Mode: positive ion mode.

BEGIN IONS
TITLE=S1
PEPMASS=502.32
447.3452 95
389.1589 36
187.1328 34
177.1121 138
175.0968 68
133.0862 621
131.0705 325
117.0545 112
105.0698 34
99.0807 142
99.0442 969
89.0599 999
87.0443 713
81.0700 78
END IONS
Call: Small ions: 133.0862 C6H13O3+, 131.0705 C6H11O3+, 117.0545 C5H9O3+, 99.0807 C6H11O+, 99.0442 C5H7O2+, 89.0599 C4H9O2+, 87.0443 C4H7O2+, 81.0700 C6H9+. Possible markers: 133.0862 (polyethylene glycol unit), 89.0599 (polyethylene glycol unit). Retention time: 421 s.

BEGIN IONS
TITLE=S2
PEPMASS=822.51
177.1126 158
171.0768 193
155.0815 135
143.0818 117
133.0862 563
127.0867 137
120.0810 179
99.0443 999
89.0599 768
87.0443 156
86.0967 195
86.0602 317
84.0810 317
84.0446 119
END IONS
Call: Small ions: 171.0768 C7H11N2O3+, 155.0815 C7H11N2O2+, 143.0818 C6H11N2O2+, 133.0862 C6H13O3+, 127.0867 C6H11N2O+, 120.0810 C8H10N+, 99.0443 C5H7O2+, 89.0599 C4H9O2+, 87.0443 C4H7O2+, 86.0967 C5H12N+, 86.0602 C4H8NO+, 84.0810 C5H10N+, 84.0446 C4H6NO+. Possible markers: 133.0862 (polyethylene glycol unit), 120.0810 (phenylalanine immonium), 89.0599 (polyethylene glycol unit). Retention time: 426 s.

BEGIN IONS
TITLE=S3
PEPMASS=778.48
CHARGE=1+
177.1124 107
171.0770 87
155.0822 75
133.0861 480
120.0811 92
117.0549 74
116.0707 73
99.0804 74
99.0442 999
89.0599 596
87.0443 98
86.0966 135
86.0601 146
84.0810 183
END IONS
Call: Small ions: 171.0770 C7H11N2O3+, 155.0822 C7H11N2O2+, 133.0861 C6H13O3+, 120.0811 C8H10N+, 117.0549 C5H9O3+, 116.0707 C5H10NO2+, 99.0804 C6H11O+, 99.0442 C5H7O2+, 89.0599 C4H9O2+, 87.0443 C4H7O2+, 86.0966 C5H12N+, 86.0601 C4H8NO+, 84.0810 C5H10N+. Possible markers: 133.0861 (polyethylene glycol unit), 89.0599 (polyethylene glycol unit), 84.0810 (lysine or pipecolate immonium). Retention time: 428 s.

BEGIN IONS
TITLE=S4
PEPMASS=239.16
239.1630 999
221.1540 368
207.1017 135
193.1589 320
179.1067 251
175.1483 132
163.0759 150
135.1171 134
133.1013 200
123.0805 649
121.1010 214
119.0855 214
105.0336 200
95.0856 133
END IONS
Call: No annotation. Retention time: 430 s.

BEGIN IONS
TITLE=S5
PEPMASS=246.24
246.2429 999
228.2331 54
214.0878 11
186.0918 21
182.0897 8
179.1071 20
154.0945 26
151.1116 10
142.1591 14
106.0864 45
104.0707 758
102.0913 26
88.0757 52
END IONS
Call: Unknown. Retention time: 432 s.

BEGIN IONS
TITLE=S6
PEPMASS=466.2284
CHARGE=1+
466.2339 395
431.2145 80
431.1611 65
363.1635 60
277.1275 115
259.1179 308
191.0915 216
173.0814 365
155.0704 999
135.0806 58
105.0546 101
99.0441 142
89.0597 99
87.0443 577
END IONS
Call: Small ions: 155.0704 C8H11O3+, 135.0806 C9H11O+, 105.0546 C4H9O3+, 99.0441 C5H7O2+, 89.0597 C4H9O2+, 87.0443 C4H7O2+. Retention time: 434 s.

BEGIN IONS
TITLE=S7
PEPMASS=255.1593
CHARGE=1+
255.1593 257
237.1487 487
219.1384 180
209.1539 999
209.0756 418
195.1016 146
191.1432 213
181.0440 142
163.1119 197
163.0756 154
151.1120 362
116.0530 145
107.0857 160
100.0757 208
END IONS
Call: Small ions: 163.1119 C11H15O+, 151.1120 C10H15O+, 107.0857 C8H11+. Retention time: 436 s.

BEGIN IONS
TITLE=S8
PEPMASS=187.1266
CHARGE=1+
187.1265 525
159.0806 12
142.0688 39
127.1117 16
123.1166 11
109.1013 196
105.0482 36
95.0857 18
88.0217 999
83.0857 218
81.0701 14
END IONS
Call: Small ions: 109.1013 C8H13+, 83.0857 C6H11+. Retention time: 437 s.

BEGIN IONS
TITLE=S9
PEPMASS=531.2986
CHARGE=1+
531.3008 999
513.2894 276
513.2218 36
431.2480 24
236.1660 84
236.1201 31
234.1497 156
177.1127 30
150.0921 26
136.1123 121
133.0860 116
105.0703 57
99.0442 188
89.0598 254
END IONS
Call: Small ions: 150.0921 C9H12NO+, 136.1123 C9H14N+, 133.0860 C6H13O3+, 105.0703 C8H9+, 99.0442 C5H7O2+, 89.0598 C4H9O2+. Possible markers: 133.0860 (polyethylene glycol unit), 89.0598 (polyethylene glycol unit). Retention time: 438 s.

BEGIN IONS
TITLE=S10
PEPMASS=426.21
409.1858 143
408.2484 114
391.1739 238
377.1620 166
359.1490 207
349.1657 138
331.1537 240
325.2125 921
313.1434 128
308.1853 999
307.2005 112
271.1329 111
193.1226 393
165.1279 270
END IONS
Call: Small ions: 165.1279 C11H17O+. Retention time: 441 s.

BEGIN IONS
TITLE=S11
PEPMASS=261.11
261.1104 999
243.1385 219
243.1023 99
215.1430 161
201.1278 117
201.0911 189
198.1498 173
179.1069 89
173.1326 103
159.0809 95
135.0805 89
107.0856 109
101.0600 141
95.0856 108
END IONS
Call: Small ions: 135.0805 C9H11O+, 107.0856 C8H11+, 101.0600 C5H9O2+, 95.0856 C7H11+. Retention time: 444 s.

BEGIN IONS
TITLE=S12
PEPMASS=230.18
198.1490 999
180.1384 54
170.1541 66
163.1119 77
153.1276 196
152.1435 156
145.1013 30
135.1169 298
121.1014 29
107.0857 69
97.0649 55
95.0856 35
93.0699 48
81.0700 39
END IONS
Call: No annotation. Retention time: 446 s.

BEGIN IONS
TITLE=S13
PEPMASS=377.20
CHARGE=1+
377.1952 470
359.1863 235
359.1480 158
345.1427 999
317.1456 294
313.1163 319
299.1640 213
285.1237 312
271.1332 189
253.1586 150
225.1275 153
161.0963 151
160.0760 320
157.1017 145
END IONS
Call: Small ions: 157.1017 C12H13+. Retention time: 446 s.

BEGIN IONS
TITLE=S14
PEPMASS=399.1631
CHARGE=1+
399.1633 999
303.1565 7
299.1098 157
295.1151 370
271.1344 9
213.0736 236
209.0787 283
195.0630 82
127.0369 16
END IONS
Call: Not annotated. Retention time: 451 s.

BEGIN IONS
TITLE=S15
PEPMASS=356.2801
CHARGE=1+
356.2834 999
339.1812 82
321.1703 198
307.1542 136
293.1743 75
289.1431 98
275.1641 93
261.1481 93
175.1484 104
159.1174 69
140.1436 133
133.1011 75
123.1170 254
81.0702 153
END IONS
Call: Small ions: 140.1436 C9H18N+, 133.1011 C10H13+, 123.1170 C9H15+, 81.0702 C6H9+. Retention time: 455 s.

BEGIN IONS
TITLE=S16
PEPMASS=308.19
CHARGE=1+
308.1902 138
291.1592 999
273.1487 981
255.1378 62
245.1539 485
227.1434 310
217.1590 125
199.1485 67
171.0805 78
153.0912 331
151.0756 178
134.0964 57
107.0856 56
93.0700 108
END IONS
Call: Small ions: 134.0964 C9H12N+, 107.0856 C8H11+, 93.0700 C7H9+. Retention time: 456 s.

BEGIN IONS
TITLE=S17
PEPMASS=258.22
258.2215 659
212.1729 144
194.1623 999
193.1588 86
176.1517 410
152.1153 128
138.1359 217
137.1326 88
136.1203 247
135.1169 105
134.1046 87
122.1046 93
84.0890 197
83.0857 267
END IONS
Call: Small ions: 137.1326 C10H17+, 135.1169 C10H15+, 83.0857 C6H11+. Retention time: 458 s.

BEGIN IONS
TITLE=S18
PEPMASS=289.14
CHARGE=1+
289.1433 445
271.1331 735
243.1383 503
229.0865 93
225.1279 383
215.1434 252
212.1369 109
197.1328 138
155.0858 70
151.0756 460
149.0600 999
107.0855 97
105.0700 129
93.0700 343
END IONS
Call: Small ions: 107.0855 C8H11+, 105.0700 C8H9+, 93.0700 C7H9+. Retention time: 458 s.

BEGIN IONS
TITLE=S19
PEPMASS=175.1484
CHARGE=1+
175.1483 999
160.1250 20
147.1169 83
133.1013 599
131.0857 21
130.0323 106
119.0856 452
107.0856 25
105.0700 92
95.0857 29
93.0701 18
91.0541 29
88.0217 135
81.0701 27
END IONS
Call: Small ions: 147.1169 C11H15+, 133.1013 C10H13+, 119.0856 C9H11+, 105.0700 C8H9+. Retention time: 460 s.

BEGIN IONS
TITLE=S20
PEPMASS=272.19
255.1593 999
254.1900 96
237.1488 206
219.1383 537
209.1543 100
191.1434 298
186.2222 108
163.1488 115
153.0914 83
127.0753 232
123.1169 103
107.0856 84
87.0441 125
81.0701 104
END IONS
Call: Small ions: 163.1488 C12H19+, 123.1169 C9H15+, 107.0856 C8H11+, 81.0701 C6H9+. Retention time: 464 s.

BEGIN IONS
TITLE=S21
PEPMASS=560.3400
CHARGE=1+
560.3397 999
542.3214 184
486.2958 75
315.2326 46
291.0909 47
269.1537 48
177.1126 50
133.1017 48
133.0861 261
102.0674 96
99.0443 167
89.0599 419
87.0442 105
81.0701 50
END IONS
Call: Small ions: 133.1017 C10H13+, 133.0861 C6H13O3+, 99.0443 C5H7O2+, 89.0599 C4H9O2+, 87.0442 C4H7O2+, 81.0701 C6H9+. Possible markers: 133.0861 (polyethylene glycol unit), 89.0599 (polyethylene glycol unit). Retention time: 465 s.

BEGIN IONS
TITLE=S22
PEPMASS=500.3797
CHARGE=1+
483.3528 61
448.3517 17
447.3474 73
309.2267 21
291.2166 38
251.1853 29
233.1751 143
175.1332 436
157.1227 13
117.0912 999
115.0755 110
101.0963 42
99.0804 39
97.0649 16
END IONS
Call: Small ions: 117.0912 C6H13O2+, 115.0755 C6H11O2+. Retention time: 466 s.

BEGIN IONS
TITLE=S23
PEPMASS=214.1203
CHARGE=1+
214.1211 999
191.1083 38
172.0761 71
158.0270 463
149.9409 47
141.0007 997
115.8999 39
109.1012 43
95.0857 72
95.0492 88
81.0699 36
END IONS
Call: Small ions: 95.0857 C7H11+, 95.0492 C6H7O+. Retention time: 469 s.

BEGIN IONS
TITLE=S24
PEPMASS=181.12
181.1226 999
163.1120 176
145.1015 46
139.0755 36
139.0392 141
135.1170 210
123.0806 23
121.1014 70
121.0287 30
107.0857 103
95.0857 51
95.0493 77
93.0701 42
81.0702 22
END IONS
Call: Small ions: 123.0806 C8H11O+, 107.0857 C8H11+. Retention time: 471 s.

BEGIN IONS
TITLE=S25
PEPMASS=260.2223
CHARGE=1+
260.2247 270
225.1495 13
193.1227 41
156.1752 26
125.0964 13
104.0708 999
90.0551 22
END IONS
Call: Small ions: 104.0708 C4H10NO2+. Retention time: 475 s.

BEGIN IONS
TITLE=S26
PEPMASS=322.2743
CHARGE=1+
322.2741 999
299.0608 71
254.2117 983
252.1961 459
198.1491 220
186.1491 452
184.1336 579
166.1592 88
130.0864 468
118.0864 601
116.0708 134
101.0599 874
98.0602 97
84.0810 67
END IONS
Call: Small ions: 166.1592 C11H20N+, 130.0864 C6H12NO2+, 118.0864 C5H12NO2+, 116.0708 C5H10NO2+, 101.0599 C5H9O2+, 98.0602 C5H8NO+, 84.0810 C5H10N+. Retention time: 476 s.

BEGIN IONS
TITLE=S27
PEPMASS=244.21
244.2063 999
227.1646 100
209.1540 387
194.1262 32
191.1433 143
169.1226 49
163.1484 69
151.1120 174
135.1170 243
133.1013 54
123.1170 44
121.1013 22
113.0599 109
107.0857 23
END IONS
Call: Unknown. Retention time: 477 s.

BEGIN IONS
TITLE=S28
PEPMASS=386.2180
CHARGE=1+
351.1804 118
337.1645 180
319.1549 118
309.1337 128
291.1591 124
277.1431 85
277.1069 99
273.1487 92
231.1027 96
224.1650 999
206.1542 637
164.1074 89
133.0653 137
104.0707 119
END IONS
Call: Small ions: 164.1074 C10H14NO+, 104.0707 C4H10NO2+. Retention time: 478 s.

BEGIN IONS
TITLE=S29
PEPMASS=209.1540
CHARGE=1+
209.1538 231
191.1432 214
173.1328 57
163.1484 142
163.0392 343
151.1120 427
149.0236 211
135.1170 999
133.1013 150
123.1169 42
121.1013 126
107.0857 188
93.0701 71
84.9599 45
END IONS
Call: Small ions: 163.1484 C12H19+, 151.1120 C10H15O+, 135.1170 C10H15+, 133.1013 C10H13+, 121.1013 C9H13+, 107.0857 C8H11+, 93.0701 C7H9+. Retention time: 479 s.

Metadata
Source given for the study: environmental samples
MS platform: Q Exactive
Sample: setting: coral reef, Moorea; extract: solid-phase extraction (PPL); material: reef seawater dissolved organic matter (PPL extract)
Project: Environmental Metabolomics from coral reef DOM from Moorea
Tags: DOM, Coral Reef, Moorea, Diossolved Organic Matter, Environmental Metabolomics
